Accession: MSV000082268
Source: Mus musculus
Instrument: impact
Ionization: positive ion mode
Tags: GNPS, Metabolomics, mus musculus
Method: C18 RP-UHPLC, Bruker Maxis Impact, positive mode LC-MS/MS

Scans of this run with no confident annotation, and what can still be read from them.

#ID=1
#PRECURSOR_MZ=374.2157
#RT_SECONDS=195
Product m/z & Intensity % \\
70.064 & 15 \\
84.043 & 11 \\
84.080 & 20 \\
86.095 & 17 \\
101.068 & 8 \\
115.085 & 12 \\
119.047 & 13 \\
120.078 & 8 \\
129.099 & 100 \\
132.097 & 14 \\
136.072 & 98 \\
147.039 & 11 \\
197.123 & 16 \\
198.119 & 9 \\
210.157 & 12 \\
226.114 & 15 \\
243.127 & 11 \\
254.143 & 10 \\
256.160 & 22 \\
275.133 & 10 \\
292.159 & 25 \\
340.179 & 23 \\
Fragments with one fitting formula: 84.080 C5H10N+, 70.064 C4H8N+. Possible markers: 84.080 (lysine or pipecolate immonium), 70.064 (proline immonium).

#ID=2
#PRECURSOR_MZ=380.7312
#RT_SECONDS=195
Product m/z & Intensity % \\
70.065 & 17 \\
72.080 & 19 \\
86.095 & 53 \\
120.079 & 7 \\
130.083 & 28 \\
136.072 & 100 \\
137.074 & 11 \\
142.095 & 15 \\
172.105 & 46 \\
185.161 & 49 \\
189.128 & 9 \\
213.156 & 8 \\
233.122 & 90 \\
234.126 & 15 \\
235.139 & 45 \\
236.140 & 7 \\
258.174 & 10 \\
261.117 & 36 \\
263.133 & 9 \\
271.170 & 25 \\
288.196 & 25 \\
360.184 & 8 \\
Fragments with one fitting formula: 86.095 C5H12N+, 72.080 C4H10N+, 70.065 C4H8N+. Possible markers: 86.095 (leucine or isoleucine immonium), 70.065 (proline immonium).

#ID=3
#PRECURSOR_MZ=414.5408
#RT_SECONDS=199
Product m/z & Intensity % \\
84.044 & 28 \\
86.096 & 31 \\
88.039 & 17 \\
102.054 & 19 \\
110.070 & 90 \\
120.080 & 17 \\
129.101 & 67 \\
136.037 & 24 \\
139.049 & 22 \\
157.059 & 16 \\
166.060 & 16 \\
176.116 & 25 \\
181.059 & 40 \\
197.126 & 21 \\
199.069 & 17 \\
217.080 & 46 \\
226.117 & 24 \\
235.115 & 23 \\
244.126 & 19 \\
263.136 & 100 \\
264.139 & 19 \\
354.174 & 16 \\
Fragments with one fitting formula: 102.054 C4H8NO2+, 88.039 C3H6NO2+, 86.096 C5H12N+, 84.044 C4H6NO+. Possible markers: 86.096 (leucine or isoleucine immonium), 84.044 (glutamate or glutamine fragment).

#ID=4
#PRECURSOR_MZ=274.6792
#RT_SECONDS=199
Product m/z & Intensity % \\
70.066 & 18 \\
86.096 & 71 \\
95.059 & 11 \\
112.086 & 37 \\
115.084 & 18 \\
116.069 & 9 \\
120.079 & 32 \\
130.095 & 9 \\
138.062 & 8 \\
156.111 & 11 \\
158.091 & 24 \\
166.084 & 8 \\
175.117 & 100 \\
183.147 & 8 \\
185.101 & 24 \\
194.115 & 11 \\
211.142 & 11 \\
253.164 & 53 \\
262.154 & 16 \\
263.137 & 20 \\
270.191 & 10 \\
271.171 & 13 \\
Fragments with one fitting formula: 70.066 C4H8N+. Possible markers: 70.066 (proline immonium).

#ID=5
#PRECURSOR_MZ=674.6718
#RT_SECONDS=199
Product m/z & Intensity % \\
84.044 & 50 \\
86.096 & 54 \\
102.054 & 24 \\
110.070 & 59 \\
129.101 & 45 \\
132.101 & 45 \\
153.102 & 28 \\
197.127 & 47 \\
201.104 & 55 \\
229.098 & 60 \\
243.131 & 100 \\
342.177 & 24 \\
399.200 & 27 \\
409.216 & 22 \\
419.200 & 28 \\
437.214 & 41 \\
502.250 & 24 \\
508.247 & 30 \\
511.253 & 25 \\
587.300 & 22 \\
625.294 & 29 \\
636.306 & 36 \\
Fragments with one fitting formula: 102.054 C4H8NO2+, 86.096 C5H12N+, 84.044 C4H6NO+. Possible markers: 86.096 (leucine or isoleucine immonium), 84.044 (glutamate or glutamine fragment).

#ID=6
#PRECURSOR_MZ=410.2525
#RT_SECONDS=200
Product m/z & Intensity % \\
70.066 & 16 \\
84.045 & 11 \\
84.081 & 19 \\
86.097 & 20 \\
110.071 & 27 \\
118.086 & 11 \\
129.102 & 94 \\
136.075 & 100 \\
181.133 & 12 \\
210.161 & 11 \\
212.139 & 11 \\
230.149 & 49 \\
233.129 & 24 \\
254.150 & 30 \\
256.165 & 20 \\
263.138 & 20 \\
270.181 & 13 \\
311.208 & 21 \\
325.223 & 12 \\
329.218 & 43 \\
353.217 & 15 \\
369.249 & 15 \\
Fragments with one fitting formula: 118.086 C5H12NO2+, 86.097 C5H12N+, 84.081 C5H10N+, 84.045 C4H6NO+, 70.066 C4H8N+. Possible markers: 86.097 (leucine or isoleucine immonium), 84.081 (lysine or pipecolate immonium), 70.066 (proline immonium).

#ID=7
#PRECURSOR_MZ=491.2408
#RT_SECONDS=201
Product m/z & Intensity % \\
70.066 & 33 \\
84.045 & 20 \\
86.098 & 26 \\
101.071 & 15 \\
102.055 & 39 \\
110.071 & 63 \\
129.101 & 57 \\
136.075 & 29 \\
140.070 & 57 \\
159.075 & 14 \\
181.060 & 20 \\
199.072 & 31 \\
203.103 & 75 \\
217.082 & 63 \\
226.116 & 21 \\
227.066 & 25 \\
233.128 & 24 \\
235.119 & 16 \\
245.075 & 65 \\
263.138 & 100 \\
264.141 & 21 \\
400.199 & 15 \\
Fragments with one fitting formula: 102.055 C4H8NO2+, 101.071 C4H9N2O+, 84.045 C4H6NO+, 70.066 C4H8N+. Possible markers: 84.045 (glutamate or glutamine fragment), 70.066 (proline immonium).

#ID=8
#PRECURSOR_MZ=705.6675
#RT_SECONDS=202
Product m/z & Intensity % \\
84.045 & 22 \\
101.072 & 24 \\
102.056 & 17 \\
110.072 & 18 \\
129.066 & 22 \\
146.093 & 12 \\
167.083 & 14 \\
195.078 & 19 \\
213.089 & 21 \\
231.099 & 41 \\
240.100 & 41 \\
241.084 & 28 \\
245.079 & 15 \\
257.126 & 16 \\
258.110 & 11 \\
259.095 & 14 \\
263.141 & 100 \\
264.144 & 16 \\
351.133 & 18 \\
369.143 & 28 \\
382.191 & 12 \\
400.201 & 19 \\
Fragments with one fitting formula: 102.056 C4H8NO2+, 101.072 C4H9N2O+, 84.045 C4H6NO+. Possible markers: 84.045 (glutamate or glutamine fragment).

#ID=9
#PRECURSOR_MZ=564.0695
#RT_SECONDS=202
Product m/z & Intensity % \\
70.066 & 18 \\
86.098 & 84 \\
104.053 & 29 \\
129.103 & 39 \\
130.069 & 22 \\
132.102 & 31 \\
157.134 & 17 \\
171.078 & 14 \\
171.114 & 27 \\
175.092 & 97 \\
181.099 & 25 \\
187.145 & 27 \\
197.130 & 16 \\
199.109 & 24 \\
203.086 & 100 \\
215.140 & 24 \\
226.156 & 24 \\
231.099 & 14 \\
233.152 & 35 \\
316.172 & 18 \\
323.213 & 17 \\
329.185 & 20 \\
Fragments with one fitting formula: 86.098 C5H12N+, 70.066 C4H8N+. Possible markers: 86.098 (leucine or isoleucine immonium), 70.066 (proline immonium).

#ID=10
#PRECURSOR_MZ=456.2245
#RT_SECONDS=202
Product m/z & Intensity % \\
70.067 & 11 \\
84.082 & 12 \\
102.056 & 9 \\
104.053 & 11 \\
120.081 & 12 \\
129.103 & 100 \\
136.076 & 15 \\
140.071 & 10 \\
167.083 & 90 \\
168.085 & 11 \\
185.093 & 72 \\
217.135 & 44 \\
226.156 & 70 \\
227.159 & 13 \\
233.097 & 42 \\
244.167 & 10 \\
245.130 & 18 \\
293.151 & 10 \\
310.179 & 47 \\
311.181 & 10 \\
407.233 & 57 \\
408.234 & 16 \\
Fragments with one fitting formula: 102.056 C4H8NO2+, 84.082 C5H10N+.

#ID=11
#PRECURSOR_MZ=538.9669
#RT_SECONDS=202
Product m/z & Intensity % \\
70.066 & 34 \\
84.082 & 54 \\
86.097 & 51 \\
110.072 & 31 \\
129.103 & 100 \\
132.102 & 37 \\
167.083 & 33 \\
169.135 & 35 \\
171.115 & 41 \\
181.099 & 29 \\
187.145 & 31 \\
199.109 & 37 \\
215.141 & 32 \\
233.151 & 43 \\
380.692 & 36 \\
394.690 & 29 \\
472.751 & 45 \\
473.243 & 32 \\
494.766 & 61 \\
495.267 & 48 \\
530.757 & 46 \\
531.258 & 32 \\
Fragments with one fitting formula: 86.097 C5H12N+, 84.082 C5H10N+, 70.066 C4H8N+. Possible markers: 86.097 (leucine or isoleucine immonium), 84.082 (lysine or pipecolate immonium), 70.066 (proline immonium).

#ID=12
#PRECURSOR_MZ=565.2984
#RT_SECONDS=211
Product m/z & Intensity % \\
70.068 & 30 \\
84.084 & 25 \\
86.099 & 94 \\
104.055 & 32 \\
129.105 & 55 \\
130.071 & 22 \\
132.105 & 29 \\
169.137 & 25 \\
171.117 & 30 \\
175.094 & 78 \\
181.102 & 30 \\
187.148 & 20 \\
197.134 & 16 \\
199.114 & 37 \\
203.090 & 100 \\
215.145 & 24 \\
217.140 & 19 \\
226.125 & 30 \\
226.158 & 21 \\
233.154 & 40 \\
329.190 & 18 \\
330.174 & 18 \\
Tentative composition C26H41N6O8+. This ion alone may not settle the call. Estimated probability 0.78.
Peak formulas, by exact mass: 233.154 C15H21O2+; 226.158 C16H20N+; 217.140 C7H17N6O2+; 197.134 C15H17+; 187.148 C14H19+; 181.102 C14H13+; 171.117 C13H15+

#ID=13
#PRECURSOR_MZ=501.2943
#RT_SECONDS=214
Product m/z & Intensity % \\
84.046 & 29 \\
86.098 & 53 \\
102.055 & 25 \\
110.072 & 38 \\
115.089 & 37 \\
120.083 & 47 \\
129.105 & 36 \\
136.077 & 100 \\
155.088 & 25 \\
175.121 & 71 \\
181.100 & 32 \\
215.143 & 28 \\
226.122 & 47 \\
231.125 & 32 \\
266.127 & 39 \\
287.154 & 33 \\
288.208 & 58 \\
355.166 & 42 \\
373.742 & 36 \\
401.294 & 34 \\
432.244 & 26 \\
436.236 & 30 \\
Fragments with one fitting formula: 136.077 C8H10NO+, 102.055 C4H8NO2+. Possible markers: 136.077 (tyrosine immonium).

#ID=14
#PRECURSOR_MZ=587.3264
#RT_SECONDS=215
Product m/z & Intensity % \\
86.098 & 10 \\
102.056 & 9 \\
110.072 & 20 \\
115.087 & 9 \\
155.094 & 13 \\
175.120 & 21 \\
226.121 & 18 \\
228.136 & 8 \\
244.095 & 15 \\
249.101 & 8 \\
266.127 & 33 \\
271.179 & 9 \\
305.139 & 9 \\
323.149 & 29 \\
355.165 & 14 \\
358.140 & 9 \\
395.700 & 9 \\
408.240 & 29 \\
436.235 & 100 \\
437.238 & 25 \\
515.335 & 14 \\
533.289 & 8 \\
Fragments with one fitting formula: 115.087 C5H11N2O+, 86.098 C5H12N+.

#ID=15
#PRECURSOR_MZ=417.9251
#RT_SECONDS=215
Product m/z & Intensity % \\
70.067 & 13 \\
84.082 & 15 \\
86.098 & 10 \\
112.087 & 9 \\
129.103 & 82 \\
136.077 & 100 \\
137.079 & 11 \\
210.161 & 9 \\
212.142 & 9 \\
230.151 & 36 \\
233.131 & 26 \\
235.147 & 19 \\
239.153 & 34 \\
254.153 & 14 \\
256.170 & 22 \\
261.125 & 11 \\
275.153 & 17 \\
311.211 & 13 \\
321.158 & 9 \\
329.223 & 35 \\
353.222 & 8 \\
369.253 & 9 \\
Fragments with one fitting formula: 136.077 C8H10NO+. Possible markers: 136.077 (tyrosine immonium).

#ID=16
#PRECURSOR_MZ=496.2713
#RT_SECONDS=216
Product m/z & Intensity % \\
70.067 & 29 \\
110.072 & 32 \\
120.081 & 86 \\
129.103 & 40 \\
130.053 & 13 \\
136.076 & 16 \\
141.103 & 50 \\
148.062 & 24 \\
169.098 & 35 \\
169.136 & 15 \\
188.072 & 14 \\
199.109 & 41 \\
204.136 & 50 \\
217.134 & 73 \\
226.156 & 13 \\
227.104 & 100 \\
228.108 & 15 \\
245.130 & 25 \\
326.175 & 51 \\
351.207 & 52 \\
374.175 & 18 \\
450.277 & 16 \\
Fragments with one fitting formula: 141.103 C7H13N2O+, 136.076 C8H10NO+. Possible markers: 136.076 (tyrosine immonium).

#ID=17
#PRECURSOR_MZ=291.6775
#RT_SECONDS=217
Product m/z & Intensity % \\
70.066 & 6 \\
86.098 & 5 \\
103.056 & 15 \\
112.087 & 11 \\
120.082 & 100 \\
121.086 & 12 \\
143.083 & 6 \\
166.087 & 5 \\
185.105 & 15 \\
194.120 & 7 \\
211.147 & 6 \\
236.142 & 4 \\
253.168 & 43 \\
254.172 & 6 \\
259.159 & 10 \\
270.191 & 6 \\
Fragments with one fitting formula: 86.098 C5H12N+, 70.066 C4H8N+.

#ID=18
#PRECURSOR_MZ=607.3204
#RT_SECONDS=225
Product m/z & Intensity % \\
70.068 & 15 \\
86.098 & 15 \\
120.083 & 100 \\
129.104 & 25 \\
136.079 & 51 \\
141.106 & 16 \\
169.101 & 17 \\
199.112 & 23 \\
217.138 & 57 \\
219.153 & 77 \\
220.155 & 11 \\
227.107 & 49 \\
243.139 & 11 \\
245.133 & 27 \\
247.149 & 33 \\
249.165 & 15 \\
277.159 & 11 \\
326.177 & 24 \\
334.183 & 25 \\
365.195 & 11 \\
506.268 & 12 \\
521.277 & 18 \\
Fragments with one fitting formula: 169.101 C13H13+.

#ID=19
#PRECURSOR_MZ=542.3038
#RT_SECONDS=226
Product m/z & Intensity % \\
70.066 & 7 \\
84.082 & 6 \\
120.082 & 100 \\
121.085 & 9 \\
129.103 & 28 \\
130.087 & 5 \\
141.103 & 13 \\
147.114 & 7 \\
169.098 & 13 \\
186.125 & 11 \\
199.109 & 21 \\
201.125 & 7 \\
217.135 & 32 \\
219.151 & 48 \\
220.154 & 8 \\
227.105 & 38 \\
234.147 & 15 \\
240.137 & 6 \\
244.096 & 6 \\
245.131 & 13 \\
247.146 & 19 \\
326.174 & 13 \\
Fragments with one fitting formula: 130.087 C6H12NO2+, 84.082 C5H10N+, 70.066 C4H8N+.

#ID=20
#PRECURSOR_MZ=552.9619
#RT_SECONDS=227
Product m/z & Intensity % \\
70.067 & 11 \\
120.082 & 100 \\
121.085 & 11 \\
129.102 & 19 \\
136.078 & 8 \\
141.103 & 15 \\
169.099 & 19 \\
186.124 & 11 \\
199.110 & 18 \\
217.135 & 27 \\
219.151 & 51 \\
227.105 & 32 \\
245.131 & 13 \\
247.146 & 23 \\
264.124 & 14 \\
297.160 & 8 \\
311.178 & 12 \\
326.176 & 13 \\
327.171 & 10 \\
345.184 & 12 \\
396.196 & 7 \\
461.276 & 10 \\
Fragments with one fitting formula: 141.103 C7H13N2O+.

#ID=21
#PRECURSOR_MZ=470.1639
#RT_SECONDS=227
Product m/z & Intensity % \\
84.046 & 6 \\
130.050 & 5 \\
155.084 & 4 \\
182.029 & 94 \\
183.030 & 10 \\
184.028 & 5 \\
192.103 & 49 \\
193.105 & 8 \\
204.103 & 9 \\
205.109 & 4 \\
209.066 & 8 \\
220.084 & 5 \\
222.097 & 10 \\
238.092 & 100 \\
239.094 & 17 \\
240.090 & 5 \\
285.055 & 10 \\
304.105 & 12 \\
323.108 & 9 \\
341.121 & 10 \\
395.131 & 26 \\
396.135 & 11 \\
Losses from the precursor: C2H5NO2 to 395.131, C5H7NO3 to 341.121. Fragments with one fitting formula: 130.050 C5H8NO3+.

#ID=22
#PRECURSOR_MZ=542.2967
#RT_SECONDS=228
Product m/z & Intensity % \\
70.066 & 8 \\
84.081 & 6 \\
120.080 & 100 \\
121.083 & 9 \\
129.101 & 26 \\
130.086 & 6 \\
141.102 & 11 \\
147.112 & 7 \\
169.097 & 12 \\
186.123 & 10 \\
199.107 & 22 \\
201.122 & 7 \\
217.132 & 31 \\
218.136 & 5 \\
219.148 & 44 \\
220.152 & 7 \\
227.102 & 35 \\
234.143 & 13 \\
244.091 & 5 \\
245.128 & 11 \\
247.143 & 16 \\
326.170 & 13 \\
Fragments with one fitting formula: 147.112 C6H15N2O2+, 84.081 C5H10N+, 70.066 C4H8N+.
